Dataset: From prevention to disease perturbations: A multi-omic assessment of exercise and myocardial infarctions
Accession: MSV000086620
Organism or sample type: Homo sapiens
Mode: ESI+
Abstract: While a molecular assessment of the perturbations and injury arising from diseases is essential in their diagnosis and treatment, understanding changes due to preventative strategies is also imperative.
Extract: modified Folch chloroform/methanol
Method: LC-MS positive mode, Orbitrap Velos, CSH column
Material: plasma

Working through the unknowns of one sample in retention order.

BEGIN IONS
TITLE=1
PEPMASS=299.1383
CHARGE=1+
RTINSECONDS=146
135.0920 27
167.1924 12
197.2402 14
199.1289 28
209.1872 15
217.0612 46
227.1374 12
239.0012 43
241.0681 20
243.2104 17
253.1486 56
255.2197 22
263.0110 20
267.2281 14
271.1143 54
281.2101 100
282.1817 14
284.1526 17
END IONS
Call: Low-mass fragments fit 135.0920 C8H11N2+.

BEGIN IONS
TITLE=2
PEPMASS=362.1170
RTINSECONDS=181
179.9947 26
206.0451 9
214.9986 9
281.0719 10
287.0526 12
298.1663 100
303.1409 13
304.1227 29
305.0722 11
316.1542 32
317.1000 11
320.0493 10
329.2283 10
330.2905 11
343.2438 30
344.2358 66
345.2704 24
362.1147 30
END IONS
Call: Composition C17H20N3O4S+; not identified further. A better scan would help confirm this. Much of the strong signal is not assigned to this ion.

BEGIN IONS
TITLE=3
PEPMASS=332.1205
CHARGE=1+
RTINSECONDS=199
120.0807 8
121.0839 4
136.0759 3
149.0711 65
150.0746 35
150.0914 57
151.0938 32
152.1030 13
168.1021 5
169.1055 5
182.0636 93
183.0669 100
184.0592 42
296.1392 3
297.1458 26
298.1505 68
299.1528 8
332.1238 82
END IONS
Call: Low-mass fragments fit 150.0914 C9H12NO+, 120.0807 C8H10N+.

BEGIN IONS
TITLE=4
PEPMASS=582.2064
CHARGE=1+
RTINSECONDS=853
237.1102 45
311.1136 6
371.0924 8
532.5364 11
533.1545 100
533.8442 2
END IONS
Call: Formula candidates: C29H32N3O10+ 0.12.

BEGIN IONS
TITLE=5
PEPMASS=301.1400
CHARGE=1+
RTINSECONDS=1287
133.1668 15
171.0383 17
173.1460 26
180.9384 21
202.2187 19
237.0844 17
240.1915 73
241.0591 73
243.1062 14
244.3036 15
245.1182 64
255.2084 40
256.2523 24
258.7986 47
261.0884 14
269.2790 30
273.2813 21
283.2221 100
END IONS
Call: Tentative composition C16H22NaO4+.

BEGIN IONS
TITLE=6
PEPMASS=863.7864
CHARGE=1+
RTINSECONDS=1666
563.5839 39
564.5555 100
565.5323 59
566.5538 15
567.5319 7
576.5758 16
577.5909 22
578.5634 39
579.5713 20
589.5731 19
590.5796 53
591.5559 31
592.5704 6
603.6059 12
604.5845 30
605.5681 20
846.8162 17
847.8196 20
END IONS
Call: Tentative composition C54H104NO6+. The selected precursor is its M+1 isotope peak.
